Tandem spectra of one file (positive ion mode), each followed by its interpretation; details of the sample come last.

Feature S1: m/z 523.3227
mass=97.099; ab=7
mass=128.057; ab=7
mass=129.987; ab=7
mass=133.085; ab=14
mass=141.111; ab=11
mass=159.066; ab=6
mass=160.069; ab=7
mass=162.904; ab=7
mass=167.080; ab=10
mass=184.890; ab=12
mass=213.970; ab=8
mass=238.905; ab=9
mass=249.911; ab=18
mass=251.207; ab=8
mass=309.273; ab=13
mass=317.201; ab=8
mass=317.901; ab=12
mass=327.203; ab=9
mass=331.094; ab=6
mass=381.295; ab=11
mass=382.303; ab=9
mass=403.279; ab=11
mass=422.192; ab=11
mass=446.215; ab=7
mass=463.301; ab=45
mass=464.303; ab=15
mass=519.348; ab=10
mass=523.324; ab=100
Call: Ion formula probably C27H48NaO8+. Eluted at 811 s.

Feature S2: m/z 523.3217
mass=109.100; ab=2; annotation=C8H13+
mass=133.085; ab=5
mass=159.066; ab=10
mass=160.068; ab=2
mass=162.908; ab=2
mass=181.047; ab=3
mass=184.888; ab=6
mass=211.974; ab=2
mass=252.876; ab=5
mass=265.253; ab=2; annotation=C18H33O+
mass=306.892; ab=2
mass=309.277; ab=6; annotation=C20H37O2+
mass=317.901; ab=2
mass=327.201; ab=4; annotation=C14H31O8+
mass=327.224; ab=2; annotation=C20H32NaO2+
mass=365.263; ab=11
mass=366.269; ab=2
mass=381.300; ab=9; annotation=C23H41O4+
mass=382.299; ab=5
mass=403.283; ab=7
mass=463.303; ab=43
mass=464.307; ab=11
mass=465.309; ab=4
mass=523.325; ab=100; annotation=C27H48NaO8+ precursor
Call: [M+Na]+ of C27H48O8; a weak lead is 2,3-diacetyloxypropyl 3-acetyloxyoctadecanoate, CCCCCCCCCCCCCCCC(CC(=O)OCC(COC(C)=O)OC(C)=O)OC(C)=O or something close to it. Eluted at 805 s.
Candidates for C27H48O8 [M+Na]+, with the chance of each: 2,3-diacetyloxypropyl 12-acetyloxyoctadecanoate, CCCCCCC(CCCCCCCCCCC(=O)OCC(COC(C)=O)OC(C)=O)OC(C)=O (0.18) | 2,3-diacetyloxypropyl 3-acetyloxyoctadecanoate, CCCCCCCCCCCCCCCC(CC(=O)OCC(COC(C)=O)OC(C)=O)OC(C)=O (0.16) | CCCCCCCC(CCCCCCCCCC(=O)OCC(COC(C)=O)OC(C)=O)OC(C)=O (0.07) | 2,3-diacetyloxypropyl 10-acetyloxyoctadecanoate, CCCCCCCCC(CCCCCCCCC(=O)OCC(COC(C)=O)OC(C)=O)OC(C)=O (0.05) | 1,3-diacetyloxypropan-2-yl 12-acetyloxyoctadecanoate, CCCCCCC(CCCCCCCCCCC(=O)OC(COC(C)=O)COC(C)=O)OC(C)=O (0.04) | other (0.50)

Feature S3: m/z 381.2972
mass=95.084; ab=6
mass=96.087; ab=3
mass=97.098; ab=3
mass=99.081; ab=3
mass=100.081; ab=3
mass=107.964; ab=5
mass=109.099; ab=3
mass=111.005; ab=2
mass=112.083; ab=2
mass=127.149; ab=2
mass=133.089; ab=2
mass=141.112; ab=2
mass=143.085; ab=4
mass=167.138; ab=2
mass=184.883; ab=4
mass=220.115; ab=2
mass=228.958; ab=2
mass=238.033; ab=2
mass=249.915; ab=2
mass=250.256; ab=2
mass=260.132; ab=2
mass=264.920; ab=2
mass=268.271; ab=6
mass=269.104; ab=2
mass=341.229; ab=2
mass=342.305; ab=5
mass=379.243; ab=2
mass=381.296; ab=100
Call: The ion is C21H42NaO4+. A better scan would help confirm this. Eluted at 815 s.

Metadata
The study covers: Xenorhabdus, Photorhabdus
MS platform: impact
Preparation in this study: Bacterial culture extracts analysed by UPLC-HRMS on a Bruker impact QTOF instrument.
Study: Xenorhabdus Photorhabdus GoetheUni
